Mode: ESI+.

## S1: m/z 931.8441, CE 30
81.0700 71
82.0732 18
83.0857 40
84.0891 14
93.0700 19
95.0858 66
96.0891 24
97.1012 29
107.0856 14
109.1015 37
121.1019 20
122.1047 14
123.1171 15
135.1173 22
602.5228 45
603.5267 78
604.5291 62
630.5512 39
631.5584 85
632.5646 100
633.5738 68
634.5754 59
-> By mass alone: 135.1173 C10H15+, 123.1171 C9H15+, 109.1015 C8H13+, 107.0856 C8H11+, 97.1012 C7H13+, 95.0858 C7H11+, 93.0700 C7H9+, 83.0857 C6H11+, 81.0700 C6H9+. Retention 651 s.

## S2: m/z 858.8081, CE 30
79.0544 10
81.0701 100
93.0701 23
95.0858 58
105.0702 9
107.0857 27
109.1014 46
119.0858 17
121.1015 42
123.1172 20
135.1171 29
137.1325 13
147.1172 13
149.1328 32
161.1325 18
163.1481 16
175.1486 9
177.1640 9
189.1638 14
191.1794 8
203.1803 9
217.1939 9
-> By mass alone: 163.1481 C12H19+, 161.1325 C12H17+, 149.1328 C11H17+, 147.1172 C11H15+, 137.1325 C10H17+, 135.1171 C10H15+, 123.1172 C9H15+, 119.0858 C9H11+, 109.1014 C8H13+, 107.0857 C8H11+, 105.0702 C8H9+, 95.0858 C7H11+, 93.0701 C7H9+, 81.0701 C6H9+, 79.0544 C6H7+. Retention 674 s.

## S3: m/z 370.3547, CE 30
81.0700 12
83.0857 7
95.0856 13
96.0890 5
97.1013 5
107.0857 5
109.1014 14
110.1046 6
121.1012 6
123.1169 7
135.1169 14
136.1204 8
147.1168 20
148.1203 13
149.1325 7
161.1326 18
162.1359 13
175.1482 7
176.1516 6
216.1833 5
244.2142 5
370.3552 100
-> The ion is C27H45+. What was isolated is the M+1 isotope of that ion. Retention 700 s.

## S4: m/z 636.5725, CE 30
79.0541 10 C6H7+
81.0701 100 C6H9+
83.0857 9 C6H11+
93.0699 32 C7H9+
95.0857 83 C7H11+
105.0696 18 C8H9+
107.0856 43 C8H11+
109.1015 66 C8H13+
119.0853 19 C9H11+
121.1014 45
123.1169 35 C9H15+
133.1011 21 C10H13+
135.1171 40 C10H15+
137.1324 17 C10H17+
147.1165 24 C11H15+
149.1328 50 C11H17+
161.1320 20 C12H17+
163.1482 10 C12H19+
189.1642 10 C14H21+
191.1801 9 C14H23+
203.1790 18 C15H23+
217.1942 10
-> Likely formula C43H70O2 ([M+NH4]+, ion C43H74NO2+). Retention 479 s.

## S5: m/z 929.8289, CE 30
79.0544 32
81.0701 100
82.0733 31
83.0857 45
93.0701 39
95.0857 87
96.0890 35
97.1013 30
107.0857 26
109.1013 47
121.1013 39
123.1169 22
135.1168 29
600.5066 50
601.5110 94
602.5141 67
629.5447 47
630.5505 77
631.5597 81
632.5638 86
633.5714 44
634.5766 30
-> By mass alone: 135.1168 C10H15+, 123.1169 C9H15+, 109.1013 C8H13+, 107.0857 C8H11+, 97.1013 C7H13+, 95.0857 C7H11+, 93.0701 C7H9+, 83.0857 C6H11+, 81.0701 C6H9+, 79.0544 C6H7+. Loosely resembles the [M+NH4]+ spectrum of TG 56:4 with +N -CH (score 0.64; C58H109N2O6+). Retention 631 s.

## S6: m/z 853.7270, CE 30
71.0857 2 C5H11+
81.0700 3 C6H9+
83.0857 2 C6H11+
85.1012 2 C6H13+
94.8616 1
95.0857 4 C7H11+
97.1012 1 C7H13+
109.1015 2 C8H13+
123.1166 1 C9H15+
239.2373 1 C16H31O+
304.2141 1
551.5052 3 C35H67O4+
573.4822 2
575.5044 6 C37H67O4+
597.4854 9 C37H66NaO4+
853.7263 100 C53H98NaO6+ precursor
-> Best ion formula, uncertain: C53H98NaO6+. Retention 625 s.

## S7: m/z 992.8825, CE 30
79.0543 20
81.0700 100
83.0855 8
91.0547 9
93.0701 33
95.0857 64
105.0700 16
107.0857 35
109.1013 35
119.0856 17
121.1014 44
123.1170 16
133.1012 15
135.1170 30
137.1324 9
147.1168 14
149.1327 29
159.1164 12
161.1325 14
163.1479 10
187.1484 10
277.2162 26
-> By mass alone: 163.1479 C12H19+, 161.1325 C12H17+, 149.1327 C11H17+, 147.1168 C11H15+, 137.1324 C10H17+, 135.1170 C10H15+, 133.1012 C10H13+, 123.1170 C9H15+, 119.0856 C9H11+, 109.1013 C8H13+, 107.0857 C8H11+, 105.0700 C8H9+, 95.0857 C7H11+, 93.0701 C7H9+, 91.0547 C7H7+, 83.0855 C6H11+, 81.0700 C6H9+, 79.0543 C6H7+. Retention 626 s.

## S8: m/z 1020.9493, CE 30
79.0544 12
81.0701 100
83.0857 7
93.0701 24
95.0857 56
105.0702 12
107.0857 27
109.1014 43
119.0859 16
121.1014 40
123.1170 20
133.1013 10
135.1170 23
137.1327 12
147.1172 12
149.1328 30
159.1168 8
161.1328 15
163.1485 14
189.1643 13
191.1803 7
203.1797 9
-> By mass alone: 163.1485 C12H19+, 161.1328 C12H17+, 159.1168 C12H15+, 149.1328 C11H17+, 147.1172 C11H15+, 137.1327 C10H17+, 135.1170 C10H15+, 133.1013 C10H13+, 123.1170 C9H15+, 119.0859 C9H11+, 109.1014 C8H13+, 107.0857 C8H11+, 105.0702 C8H9+, 95.0857 C7H11+, 93.0701 C7H9+, 83.0857 C6H11+, 81.0701 C6H9+, 79.0544 C6H7+. Retention 720 s.

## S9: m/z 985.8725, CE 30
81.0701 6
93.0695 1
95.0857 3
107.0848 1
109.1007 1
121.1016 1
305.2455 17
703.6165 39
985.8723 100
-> By mass alone: 95.0857 C7H11+, 81.0701 C6H9+. Retention 717 s.

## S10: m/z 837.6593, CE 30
93.0691 4 C7H9+
93.0766 1
441.2829 5 C22H42NaO7+
837.6584 100 C51H90NaO7+ precursor
-> Likely Sitoindoside I, CCCCCCCCCCCCCCCC(=O)OCC1OC(OC2CCC3(C)C(=CCC4C3CCC3(C)C(C(C)CCC(CC)C(C)C)CCC43)C2)C(O)C(O)C1O or a close isomer (C51H90O7, [M+Na]+). Class: Steroids and steroid derivatives. Retention 498 s.
Chance of each structure for C51H90O7 [M+Na]+: 33% Sitoindoside I, CCCCCCCCCCCCCCCC(=O)OCC1OC(OC2CCC3(C)C(=CCC4C3CCC3(C)C(C(C)CCC(CC)C(C)C)CCC43)C2)C(O)C(O)C1O; 6% CCCCCCCCCCCCCCCC(=O)OC1C(OC2CCC3(C)C(=CCC4C3CCC3(C)C(C(C)CCC(CC)C(C)C)CCC43)C2)OC(CO)C(O)C1O; 5% CCCCCCCCCCCCCCCC(=O)OC1C(CO)OC(OC2CCC3(C)C(=CCC4C3CCC3(C)C(C(C)CCC(CC)C(C)C)CCC43)C2)C(O)C1O; 4% CCCCCCCCCCCCCCCC(=O)OC1C(O)C(CO)OC(OC2CCC3(C)C(=CCC4C3CCC3(C)C(C(C)CCC(CC)C(C)C)CCC43)C2)C1O; 4% CCC(CCC(C)C1CCC2C3CC=C4CC(OC5OC(COC(=O)CCCCCCCCCCCCC(C)C)C(O)C(O)C5O)CCC4(C)C3CCC12C)C(C)C; 48% not listed

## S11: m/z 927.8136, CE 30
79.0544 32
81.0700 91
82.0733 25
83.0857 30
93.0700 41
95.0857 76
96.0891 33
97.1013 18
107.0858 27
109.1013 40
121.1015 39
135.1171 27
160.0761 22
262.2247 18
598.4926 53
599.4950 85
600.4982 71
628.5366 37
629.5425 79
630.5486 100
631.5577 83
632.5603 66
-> By mass alone: 135.1171 C10H15+, 109.1013 C8H13+, 107.0858 C8H11+, 97.1013 C7H13+, 95.0857 C7H11+, 93.0700 C7H9+, 83.0857 C6H11+, 81.0700 C6H9+, 79.0544 C6H7+. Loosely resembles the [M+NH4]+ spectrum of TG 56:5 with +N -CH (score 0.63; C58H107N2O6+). Retention 609 s.

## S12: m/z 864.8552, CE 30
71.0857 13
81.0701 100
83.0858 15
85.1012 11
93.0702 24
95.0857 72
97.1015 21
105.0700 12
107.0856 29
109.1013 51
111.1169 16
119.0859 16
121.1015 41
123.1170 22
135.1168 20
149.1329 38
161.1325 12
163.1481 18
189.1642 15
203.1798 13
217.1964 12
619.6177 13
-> By mass alone: 163.1481 C12H19+, 161.1325 C12H17+, 149.1329 C11H17+, 135.1168 C10H15+, 123.1170 C9H15+, 119.0859 C9H11+, 111.1169 C8H15+, 109.1013 C8H13+, 107.0856 C8H11+, 105.0700 C8H9+, 97.1015 C7H13+, 95.0857 C7H11+, 93.0702 C7H9+, 85.1012 C6H13+, 83.0858 C6H11+, 81.0701 C6H9+, 71.0857 C5H11+. Retention 718 s.

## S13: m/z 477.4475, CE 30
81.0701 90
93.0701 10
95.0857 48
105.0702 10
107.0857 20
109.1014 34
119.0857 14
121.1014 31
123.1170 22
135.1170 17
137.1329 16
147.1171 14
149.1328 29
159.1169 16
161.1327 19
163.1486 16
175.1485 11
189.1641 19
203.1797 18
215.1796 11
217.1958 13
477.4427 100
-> Candidate ion formulas, none certain: C35H57+ 0.53. Under C35H57+: main product ions: 217.1958 C16H25+, 215.1796 C16H23+, 203.1797 C15H23+, 189.1641 C14H21+, 175.1485 C13H19+, 163.1486 C12H19+, 161.1327 C12H17+, 159.1169 C12H15+, 149.1328 C11H17+, 147.1171 C11H15+, 137.1329 C10H17+, 135.1170 C10H15+, 123.1170 C9H15+, 119.0857 C9H11+, 109.1014 C8H13+, 107.0857 C8H11+, 105.0702 C8H9+, 95.0857 C7H11+, 93.0701 C7H9+, 81.0701 C6H9+. Retention 499 s.

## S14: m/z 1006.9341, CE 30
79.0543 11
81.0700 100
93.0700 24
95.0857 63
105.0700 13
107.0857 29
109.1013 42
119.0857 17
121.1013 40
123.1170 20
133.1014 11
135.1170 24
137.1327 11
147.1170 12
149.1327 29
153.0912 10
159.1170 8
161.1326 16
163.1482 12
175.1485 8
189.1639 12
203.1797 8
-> By mass alone: 163.1482 C12H19+, 161.1326 C12H17+, 159.1170 C12H15+, 153.0912 C9H13O2+, 149.1327 C11H17+, 147.1170 C11H15+, 137.1327 C10H17+, 135.1170 C10H15+, 133.1014 C10H13+, 123.1170 C9H15+, 119.0857 C9H11+, 109.1013 C8H13+, 107.0857 C8H11+, 105.0700 C8H9+, 95.0857 C7H11+, 93.0700 C7H9+, 81.0700 C6H9+, 79.0543 C6H7+. Retention 718 s.

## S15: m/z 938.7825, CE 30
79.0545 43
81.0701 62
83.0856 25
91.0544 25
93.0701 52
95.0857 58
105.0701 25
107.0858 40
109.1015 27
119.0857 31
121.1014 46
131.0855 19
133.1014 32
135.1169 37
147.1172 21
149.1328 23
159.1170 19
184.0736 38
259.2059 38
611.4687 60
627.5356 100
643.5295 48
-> By mass alone: 159.1170 C12H15+, 149.1328 C11H17+, 147.1172 C11H15+, 135.1169 C10H15+, 133.1014 C10H13+, 131.0855 C10H11+, 119.0857 C9H11+, 109.1015 C8H13+, 107.0858 C8H11+, 105.0701 C8H9+, 95.0857 C7H11+, 93.0701 C7H9+, 91.0544 C7H7+, 83.0856 C6H11+, 81.0701 C6H9+, 79.0545 C6H7+. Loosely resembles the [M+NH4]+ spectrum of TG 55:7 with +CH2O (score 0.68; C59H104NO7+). Retention 517 s.

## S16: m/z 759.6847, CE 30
189.9110 1
397.3686 1 C25H49O3+
419.3510 1 C25H48NaO3+
759.6842 100 C47H92NaO5+ precursor
-> Best ion formula, uncertain: C47H92NaO5+. Retention 612 s.

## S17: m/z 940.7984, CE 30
79.0543 17 C6H7+
81.0700 54 C6H9+
83.0856 20 C6H11+
91.0546 15 C7H7+
93.0700 26 C7H9+
95.0857 54 C7H11+
97.1013 14 C7H13+
105.0701 16 C8H9+
107.0856 23 C8H11+
109.1013 24 C8H13+
119.0858 17 C9H11+
121.1013 26
133.1012 19 C10H13+
135.1170 18 C10H15+
147.1169 15 C11H15+
184.0733 14 C9H12O4+•
259.2060 29 C18H27O+
277.2158 16 C18H29O2+
595.4737 15 C39H63O4+
613.4836 54 C39H65O5+
629.5507 100 C41H73O4+
643.5300 42 C41H71O5+
-> Best ion formula, uncertain: C59H106NO7+. Retention 540 s.

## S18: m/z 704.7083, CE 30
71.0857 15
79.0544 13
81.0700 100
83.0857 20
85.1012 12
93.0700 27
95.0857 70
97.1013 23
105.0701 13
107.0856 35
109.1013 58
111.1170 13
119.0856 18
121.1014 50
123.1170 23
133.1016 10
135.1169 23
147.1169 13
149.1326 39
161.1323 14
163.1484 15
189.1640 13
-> Candidate ion formulas, none certain: C50H90N+ 0.88. Top candidate: [M+NH4]+ of C50H86. Under C50H90N+: peaks explained: 189.1640 C14H21+, 163.1484 C12H19+, 161.1323 C12H17+, 149.1326 C11H17+, 147.1169 C11H15+, 135.1169 C10H15+, 133.1016 C10H13+, 123.1170 C9H15+, 119.0856 C9H11+, 111.1170 C8H15+, 109.1013 C8H13+, 107.0856 C8H11+, 105.0701 C8H9+, 97.1013 C7H13+, 95.0857 C7H11+, 93.0700 C7H9+, 85.1012 C6H13+, 83.0857 C6H11+, 81.0700 C6H9+, 79.0544 C6H7+, 71.0857 C5H11+. Retention 573 s.

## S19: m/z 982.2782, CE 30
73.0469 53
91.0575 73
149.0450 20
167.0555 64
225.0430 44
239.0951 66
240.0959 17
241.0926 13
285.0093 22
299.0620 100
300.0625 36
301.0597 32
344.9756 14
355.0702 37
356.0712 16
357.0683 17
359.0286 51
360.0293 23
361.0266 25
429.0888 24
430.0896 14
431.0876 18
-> Reads as siloxane background ion. Retention 502 s.

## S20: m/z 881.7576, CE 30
71.0856 2 C5H11+
81.0700 6 C6H9+
83.0855 2 C6H11+
93.0699 1 C7H9+
95.0855 6 C7H11+
97.1011 2 C7H13+
97.9688 3
97.9764 1
107.0858 1 C8H11+
109.1014 3 C8H13+
121.1015 2
123.1168 2 C9H15+
135.1171 1 C10H15+
219.1887 1
575.5001 1 C35H68NaO4+
577.5218 3
579.5409 1
597.4871 2 C37H66NaO4+
599.5021 4 C37H68NaO4+
603.5374 3 C39H71O4+
625.5161 5 C39H70NaO4+
881.7575 100 C55H102NaO6+ precursor
-> Likely formula C55H102O6 ([M+Na]+, ion C55H102NaO6+). Class: Glycerolipids. Retention 649 s.

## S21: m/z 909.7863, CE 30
71.0856 2 C5H11+
79.0545 1 C6H7+
81.0700 8 C6H9+
83.0856 3 C6H11+
93.0700 2 C7H9+
95.0857 8 C7H11+
97.1015 2 C7H13+
101.0832 3
107.0853 2 C8H11+
109.1013 4 C8H13+
111.1170 1 C8H15+
121.1015 3
123.1170 2 C9H15+
135.1171 3 C10H15+
149.1326 2 C11H17+
577.5215 3 C37H69O4+
599.5012 3 C37H68NaO4+
605.5516 3 C39H73O4+
627.5346 3
631.5679 3 C41H75O4+
653.5503 4 C41H74NaO4+
909.7892 100 C57H106NaO6+ precursor
-> Best ion formula, uncertain: C57H106NaO6+. Retention 670 s.

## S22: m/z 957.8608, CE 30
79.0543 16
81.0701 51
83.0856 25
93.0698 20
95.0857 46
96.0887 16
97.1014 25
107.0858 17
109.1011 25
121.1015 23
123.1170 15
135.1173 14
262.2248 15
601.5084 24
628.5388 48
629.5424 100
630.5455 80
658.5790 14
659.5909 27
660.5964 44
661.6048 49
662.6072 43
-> By mass alone: 135.1173 C10H15+, 123.1170 C9H15+, 109.1011 C8H13+, 107.0858 C8H11+, 97.1014 C7H13+, 95.0857 C7H11+, 93.0698 C7H9+, 83.0856 C6H11+, 81.0701 C6H9+, 79.0543 C6H7+. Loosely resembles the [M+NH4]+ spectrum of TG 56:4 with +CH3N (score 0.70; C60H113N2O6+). Retention 654 s.

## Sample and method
Organism or sample type: Arabidopsis thaliana
Acquired on: Thermo Q Exactive HF hybrid Orbitrap
This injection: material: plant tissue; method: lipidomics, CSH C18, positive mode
Data set: Arabidopsis Nit1 knockout metabolomics
